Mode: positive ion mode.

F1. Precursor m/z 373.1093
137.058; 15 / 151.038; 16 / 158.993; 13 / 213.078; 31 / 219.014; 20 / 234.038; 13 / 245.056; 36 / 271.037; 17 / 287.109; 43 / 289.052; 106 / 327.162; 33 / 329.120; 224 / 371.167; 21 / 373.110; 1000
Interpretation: Ion formula probably C14H22NaO10+. This scan alone may not settle the call. (p = 0.87). Eluted at 1.3 min.
Peaks:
  m/z 151.038 C8H7O3+
  m/z 219.014 C7H7O8+
  m/z 287.109 C11H20NaO7+
  m/z 329.120 C13H22NaO8+
  m/z 373.110 C14H22NaO10+ (precursor)

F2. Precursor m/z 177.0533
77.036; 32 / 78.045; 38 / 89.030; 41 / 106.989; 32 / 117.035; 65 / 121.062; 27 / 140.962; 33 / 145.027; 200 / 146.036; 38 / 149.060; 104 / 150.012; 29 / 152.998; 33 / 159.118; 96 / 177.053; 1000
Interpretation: Ion formula probably C10H9O3+. Eluted at 1.4 min.

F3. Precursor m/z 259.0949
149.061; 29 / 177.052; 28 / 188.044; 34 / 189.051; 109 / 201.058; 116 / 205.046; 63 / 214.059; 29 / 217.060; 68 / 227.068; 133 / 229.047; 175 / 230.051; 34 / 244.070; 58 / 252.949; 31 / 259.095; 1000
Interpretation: Mass differences fit CH4O to 227.068. Eluted at 1.4 min.

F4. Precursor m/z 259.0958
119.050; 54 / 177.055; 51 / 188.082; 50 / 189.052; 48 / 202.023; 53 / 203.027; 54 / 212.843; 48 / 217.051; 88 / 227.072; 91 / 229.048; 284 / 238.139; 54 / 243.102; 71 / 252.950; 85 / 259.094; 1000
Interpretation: Ion formula probably C15H15O4+. Eluted at 1.3 min.

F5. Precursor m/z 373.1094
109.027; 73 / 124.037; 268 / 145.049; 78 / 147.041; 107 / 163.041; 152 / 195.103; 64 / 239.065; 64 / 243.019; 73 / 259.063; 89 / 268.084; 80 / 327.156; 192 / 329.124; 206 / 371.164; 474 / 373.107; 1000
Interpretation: Ion formula probably C14H22NaO10+. This scan alone may not settle the call. Eluted at 1.4 min.

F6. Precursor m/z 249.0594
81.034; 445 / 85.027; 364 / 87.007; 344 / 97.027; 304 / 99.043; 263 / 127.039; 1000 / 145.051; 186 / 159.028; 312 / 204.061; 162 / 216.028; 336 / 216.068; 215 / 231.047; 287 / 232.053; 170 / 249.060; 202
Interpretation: Ion formula probably C9H13O8+. This scan alone may not settle the call. (p = 0.77). Eluted at 1.4 min.
Structure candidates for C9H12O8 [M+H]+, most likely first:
  O=C1CC(=O)OC2C(O)C(O)OC(CO1)C2O: 14%
  COC(=O)C1OCOC2C(C(=O)O)OCOC12: 5%
  not listed: 81%
Peaks:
  m/z 81.034 C5H5O+
  m/z 85.027 C4H5O2+
  m/z 87.007 C3H3O3+
  m/z 97.027 C5H5O2+
  m/z 99.043 C5H7O2+
  m/z 127.039 C6H7O3+
  m/z 159.028 C6H7O5+
  m/z 231.047 C9H11O7+
  m/z 249.060 C9H13O8+ (precursor)

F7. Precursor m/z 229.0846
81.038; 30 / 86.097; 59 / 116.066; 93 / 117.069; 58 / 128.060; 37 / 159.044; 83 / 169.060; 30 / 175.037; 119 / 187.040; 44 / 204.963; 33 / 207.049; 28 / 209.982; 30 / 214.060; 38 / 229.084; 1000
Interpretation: Small ions: 86.097 C5H12N+. Eluted at 1.3 min.

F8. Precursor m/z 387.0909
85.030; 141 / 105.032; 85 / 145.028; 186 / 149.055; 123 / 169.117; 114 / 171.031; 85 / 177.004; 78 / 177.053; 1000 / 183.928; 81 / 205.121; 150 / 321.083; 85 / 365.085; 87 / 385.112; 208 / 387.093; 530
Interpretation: Ion C16H19O11+, likely [M+H]+ of C16H18O11; structure open. This scan alone may not settle the call. (p = 0.91). Eluted at 1.4 min.
Structure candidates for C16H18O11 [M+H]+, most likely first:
  O-Feruloylgalactaric acid, COc1cc(C=CC(=O)OC(C(=O)O)C(O)C(O)C(O)C(=O)O)ccc1O: 30%
  not listed: 70%
Peaks:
  m/z 105.032 C7H5O+
  m/z 145.028 C9H5O2+
  m/z 177.053 C10H9O3+
  m/z 321.083 C12H17O10+
  m/z 387.093 C16H19O11+ (precursor)

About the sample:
Organism or sample type: Citrus sinensis
Acquired on: maXis 4G
Preparation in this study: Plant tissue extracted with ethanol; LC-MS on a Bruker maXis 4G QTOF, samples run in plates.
This injection: genotype: rootstock: Swingle; strain: Valencia; hlb disease rating: 5; material: Leaf
Project: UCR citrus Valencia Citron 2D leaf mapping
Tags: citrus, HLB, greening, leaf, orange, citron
